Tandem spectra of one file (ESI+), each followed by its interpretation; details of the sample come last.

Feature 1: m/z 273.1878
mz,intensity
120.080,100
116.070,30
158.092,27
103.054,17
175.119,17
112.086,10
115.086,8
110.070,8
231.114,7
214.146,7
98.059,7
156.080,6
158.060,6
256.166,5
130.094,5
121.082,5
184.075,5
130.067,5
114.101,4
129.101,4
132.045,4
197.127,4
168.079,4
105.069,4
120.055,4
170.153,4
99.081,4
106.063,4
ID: Not annotated. It comes off at 3.7 min.

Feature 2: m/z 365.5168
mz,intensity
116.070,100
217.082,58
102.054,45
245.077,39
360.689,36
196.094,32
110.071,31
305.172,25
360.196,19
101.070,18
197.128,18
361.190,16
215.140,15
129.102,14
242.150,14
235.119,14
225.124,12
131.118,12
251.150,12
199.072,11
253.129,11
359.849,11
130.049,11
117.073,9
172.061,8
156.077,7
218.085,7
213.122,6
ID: By mass alone: 116.070 C5H10NO2+, 102.054 C4H8NO2+, 101.070 C4H9N2O+. It comes off at 4.1 min.

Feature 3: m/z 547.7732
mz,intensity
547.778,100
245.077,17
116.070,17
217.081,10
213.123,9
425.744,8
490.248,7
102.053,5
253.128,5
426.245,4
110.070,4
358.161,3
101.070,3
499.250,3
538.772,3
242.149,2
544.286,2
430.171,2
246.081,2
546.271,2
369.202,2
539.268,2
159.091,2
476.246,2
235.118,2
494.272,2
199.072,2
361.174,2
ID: By mass alone: 116.070 C5H10NO2+, 102.053 C4H8NO2+, 101.070 C4H9N2O+. It comes off at 4.1 min.

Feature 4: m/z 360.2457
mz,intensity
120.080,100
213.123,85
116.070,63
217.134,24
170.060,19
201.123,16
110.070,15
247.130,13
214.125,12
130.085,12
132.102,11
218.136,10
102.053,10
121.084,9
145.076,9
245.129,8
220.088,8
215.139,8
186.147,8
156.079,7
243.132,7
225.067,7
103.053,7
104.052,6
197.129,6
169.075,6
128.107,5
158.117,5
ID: By mass alone: 116.070 C5H10NO2+, 102.053 C4H8NO2+. Tentative formulas, best first: C17H34N3O5+ 0.16. It comes off at 4.2 min.

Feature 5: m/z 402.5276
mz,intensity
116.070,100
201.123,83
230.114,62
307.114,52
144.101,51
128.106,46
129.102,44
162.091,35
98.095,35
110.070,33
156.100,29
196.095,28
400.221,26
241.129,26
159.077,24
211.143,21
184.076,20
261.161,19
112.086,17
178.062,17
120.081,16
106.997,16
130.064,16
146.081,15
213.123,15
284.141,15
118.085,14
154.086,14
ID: By mass alone: 118.085 C5H12NO2+, 116.070 C5H10NO2+, 98.095 C6H12N+. It comes off at 4.1 min.

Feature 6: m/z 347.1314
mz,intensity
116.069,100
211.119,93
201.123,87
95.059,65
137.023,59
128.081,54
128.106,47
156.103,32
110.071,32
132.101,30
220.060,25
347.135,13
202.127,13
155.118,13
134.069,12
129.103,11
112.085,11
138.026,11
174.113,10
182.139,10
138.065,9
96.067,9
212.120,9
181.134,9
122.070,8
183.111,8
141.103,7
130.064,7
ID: Best ion formula, uncertain: C16H19N4O5+. (p = 0.56). It comes off at 3.9 min.
Structure candidates for C16H18N4O5 [M+H]+, most likely first: OPV, CC1ON(CCc2cnc[nH]2)C(=O)C1NC(=O)c1cccc(O)c1O (32%); CC1OC(c2cccc(O)c2O)=NC1C(=O)N(O)CCc1c[nH]cn1 (14%); other (54%)
Peak assignments: 95.059 = C5H7N2+; 110.071 = C5H8N3+; 112.085 = C5H10N3+; 116.069 = C5H10NO2+; 122.070 = C6H8N3+; 128.081 = C5H10N3O+; 128.106 = C7H14NO+; 130.064 = C9H8N+; 132.101 = C6H14NO2+; 134.069 = C7H8N3+; 137.023 = C7H5O3+; 138.065 = C6H8N3O+; 141.103 = C7H13N2O+; 155.118 = C8H15N2O+; 156.103 = C8H14NO2+; 183.111 = C9H15N2O2+; 211.119 = C9H15N4O2+; 220.060 = C11H10NO4+; 347.135 = C16H19N4O5+ (precursor)

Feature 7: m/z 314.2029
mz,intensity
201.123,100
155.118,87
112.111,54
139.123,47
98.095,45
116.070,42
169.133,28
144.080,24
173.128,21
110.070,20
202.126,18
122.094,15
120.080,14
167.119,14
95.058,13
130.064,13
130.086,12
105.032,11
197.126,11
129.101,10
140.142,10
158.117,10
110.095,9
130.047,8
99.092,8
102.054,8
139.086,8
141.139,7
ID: Ion formula C15H28N3O4+; adduct and structure open. Class: Carboxylic acids and derivatives. This scan alone may not settle the call. (p = 0.93). It comes off at 4.1 min.
Peak assignments: 95.058 = C5H7N2+; 98.095 = C6H12N+; 99.092 = C5H11N2+; 102.054 = C4H8NO2+; 105.032 = C7H5O+; 110.070 = C5H8N3+; 110.095 = C7H12N+; 112.111 = C7H14N+; 116.070 = C5H10NO2+; 120.080 = C8H10N+; 122.094 = C8H12N+; 129.101 = C6H13N2O+; 130.047 = C5H8NO3+; 130.064 = C9H8N+; 130.086 = C6H12NO2+; 139.086 = C7H11N2O+; 139.123 = C8H15N2+; 140.142 = C9H18N+; 141.139 = C8H17N2+; 144.080 = C10H10N+; 155.118 = C8H15N2O+; 158.117 = C8H16NO2+; 167.119 = C9H15N2O+; 169.133 = C9H17N2O+; 173.128 = C8H17N2O2+; 197.126 = C10H17N2O2+; 201.123 = C9H17N2O3+

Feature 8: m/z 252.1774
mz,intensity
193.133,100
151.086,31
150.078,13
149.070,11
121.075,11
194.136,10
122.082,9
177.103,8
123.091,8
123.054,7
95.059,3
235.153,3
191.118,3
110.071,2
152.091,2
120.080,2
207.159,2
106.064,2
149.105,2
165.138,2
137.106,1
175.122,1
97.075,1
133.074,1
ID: Unassigned. It comes off at 3.7 min.

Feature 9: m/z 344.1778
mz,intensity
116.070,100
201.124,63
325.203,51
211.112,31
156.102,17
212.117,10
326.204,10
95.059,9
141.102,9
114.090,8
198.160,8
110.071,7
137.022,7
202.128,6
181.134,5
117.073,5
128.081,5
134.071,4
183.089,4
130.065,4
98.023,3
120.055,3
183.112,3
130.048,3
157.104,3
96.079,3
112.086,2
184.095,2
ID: Likely formula C15H25N3O6 ([M+H]+, ion C15H26N3O6+). Class: Carboxylic acids and derivatives. (p = 0.81). It comes off at 3.8 min.
Structure candidates for C15H25N3O6 [M+H]+, most likely first: Asp-Ile-Pro, CCC(C)C(NC(=O)C(N)CC(=O)O)C(=O)N1CCCC1C(=O)O (28%); Asp-Leu-Pro, CC(C)CC(NC(=O)C(N)CC(=O)O)C(=O)N1CCCC1C(=O)O (5%); other (67%)
Peak assignments: 95.059 = C5H7N2+; 110.071 = C5H8N3+; 114.090 = C6H12NO+; 116.070 = C5H10NO2+; 128.081 = C5H10N3O+; 134.071 = C7H8N3+; 137.022 = C7H5O3+; 141.102 = C7H13N2O+; 156.102 = C8H14NO2+; 181.134 = C10H17N2O+; 183.089 = C12H11N2+; 198.160 = C10H20N3O+; 201.124 = C9H17N2O3+

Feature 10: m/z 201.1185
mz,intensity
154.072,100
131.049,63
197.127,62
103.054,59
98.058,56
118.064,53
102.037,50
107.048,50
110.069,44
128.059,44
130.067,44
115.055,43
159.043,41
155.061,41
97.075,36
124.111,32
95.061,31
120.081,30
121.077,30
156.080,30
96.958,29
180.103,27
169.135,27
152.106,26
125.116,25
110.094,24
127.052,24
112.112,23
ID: By mass alone: 112.112 C7H14N+, 95.061 C5H7N2+. It comes off at 3.7 min.

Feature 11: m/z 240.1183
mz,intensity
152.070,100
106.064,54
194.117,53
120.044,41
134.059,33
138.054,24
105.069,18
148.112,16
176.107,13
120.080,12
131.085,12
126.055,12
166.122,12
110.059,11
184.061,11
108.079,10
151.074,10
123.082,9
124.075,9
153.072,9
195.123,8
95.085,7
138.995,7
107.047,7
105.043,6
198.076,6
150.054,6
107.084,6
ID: By mass alone: 123.082 C8H11O+. It comes off at 4.2 min.

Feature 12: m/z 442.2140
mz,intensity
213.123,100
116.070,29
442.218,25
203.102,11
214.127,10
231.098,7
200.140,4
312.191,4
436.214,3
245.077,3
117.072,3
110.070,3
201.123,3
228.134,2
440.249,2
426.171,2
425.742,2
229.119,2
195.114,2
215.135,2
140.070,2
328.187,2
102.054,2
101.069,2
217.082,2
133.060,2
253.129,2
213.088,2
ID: By mass alone: 116.070 C5H10NO2+. Tentative formulas, best first: C24H32N3O3S+ 0.18. It comes off at 4.0 min.

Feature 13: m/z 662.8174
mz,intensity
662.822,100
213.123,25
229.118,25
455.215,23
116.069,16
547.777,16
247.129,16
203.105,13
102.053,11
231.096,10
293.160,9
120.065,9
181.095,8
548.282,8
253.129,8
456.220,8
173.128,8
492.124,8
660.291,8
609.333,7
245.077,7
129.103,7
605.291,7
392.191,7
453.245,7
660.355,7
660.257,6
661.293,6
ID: By mass alone: 116.069 C5H10NO2+, 102.053 C4H8NO2+. It comes off at 4.1 min.

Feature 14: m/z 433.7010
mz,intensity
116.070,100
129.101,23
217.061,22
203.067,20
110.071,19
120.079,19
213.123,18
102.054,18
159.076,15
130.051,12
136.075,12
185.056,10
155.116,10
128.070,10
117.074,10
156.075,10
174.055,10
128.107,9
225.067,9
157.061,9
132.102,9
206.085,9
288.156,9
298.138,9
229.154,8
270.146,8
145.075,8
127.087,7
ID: By mass alone: 116.070 C5H10NO2+, 102.054 C4H8NO2+. It comes off at 3.9 min.

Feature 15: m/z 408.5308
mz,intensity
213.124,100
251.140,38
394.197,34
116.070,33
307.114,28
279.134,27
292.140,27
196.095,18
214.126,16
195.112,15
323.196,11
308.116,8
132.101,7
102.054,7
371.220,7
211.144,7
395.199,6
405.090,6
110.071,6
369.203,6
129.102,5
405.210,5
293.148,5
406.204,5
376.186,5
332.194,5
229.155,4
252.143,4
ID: By mass alone: 116.070 C5H10NO2+, 102.054 C4H8NO2+. It comes off at 4.1 min.

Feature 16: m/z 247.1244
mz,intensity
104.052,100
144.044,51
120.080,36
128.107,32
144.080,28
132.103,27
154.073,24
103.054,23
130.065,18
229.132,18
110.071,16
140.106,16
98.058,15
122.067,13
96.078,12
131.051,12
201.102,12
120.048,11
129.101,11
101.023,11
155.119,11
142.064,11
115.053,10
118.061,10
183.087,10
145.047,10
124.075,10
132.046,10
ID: By mass alone: 155.119 C8H15N2O+. It comes off at 4.0 min.

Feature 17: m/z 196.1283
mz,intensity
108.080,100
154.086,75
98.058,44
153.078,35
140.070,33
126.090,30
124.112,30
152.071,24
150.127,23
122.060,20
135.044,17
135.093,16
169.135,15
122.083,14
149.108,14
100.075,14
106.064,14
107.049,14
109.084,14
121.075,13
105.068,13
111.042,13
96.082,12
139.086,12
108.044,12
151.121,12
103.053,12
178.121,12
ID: No annotation. It comes off at 3.7 min.

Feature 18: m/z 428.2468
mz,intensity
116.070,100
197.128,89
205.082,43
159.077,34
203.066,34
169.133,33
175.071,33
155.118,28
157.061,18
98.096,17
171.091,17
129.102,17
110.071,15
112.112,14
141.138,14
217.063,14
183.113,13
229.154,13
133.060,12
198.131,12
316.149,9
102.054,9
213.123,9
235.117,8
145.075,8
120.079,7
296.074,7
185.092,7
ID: Likely formula C19H33N5O6 ([M+H]+, ion C19H34N5O6+). This scan alone may not settle the call. (p = 0.88). It comes off at 3.7 min.
Peak assignments: 98.096 = C6H12N+; 102.054 = C4H8NO2+; 110.071 = C5H8N3+; 112.112 = C7H14N+; 116.070 = C5H10NO2+; 120.079 = C8H10N+; 129.102 = C6H13N2O+; 133.060 = C4H9N2O3+; 141.138 = C8H17N2+; 145.075 = C9H9N2+; 155.118 = C8H15N2O+; 157.061 = C6H9N2O3+; 159.077 = C6H11N2O3+; 169.133 = C9H17N2O+; 171.091 = C11H11N2+; 175.071 = C6H11N2O4+; 183.113 = C9H15N2O2+; 185.092 = C8H13N2O3+; 197.128 = C10H17N2O2+; 203.066 = C7H11N2O5+; 205.082 = C7H13N2O5+; 213.123 = C10H17N2O3+; 217.063 = C16H9O+; 229.154 = C11H21N2O3+

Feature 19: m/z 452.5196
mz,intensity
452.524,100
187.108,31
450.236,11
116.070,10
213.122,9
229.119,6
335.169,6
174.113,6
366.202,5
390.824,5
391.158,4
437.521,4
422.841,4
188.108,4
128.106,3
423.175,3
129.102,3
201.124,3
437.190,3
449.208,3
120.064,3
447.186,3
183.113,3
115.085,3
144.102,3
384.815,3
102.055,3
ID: By mass alone: 120.064 C4H10NO3+, 116.070 C5H10NO2+, 115.085 C5H11N2O+, 102.055 C4H8NO2+. It comes off at 3.8 min.

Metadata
Organism or sample type: Photorhabdus or Xenorhabdus
Instrument: impact
Preparation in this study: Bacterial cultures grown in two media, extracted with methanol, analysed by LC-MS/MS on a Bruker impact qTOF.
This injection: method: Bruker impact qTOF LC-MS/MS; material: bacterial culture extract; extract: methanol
Dataset: PhotoXeno Thai screen
Accession: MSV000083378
